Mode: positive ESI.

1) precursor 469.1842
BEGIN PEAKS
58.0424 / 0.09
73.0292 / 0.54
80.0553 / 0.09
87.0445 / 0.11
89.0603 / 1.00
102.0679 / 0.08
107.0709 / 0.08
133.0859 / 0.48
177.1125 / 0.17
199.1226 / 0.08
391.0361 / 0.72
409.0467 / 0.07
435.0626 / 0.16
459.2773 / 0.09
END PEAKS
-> By mass alone: 133.0859 C6H13O3+, 107.0709 C4H11O3+, 89.0603 C4H9O2+, 87.0445 C4H7O2+. RT 29.9 min.

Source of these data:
Acquired on: Q Exactive
Sample: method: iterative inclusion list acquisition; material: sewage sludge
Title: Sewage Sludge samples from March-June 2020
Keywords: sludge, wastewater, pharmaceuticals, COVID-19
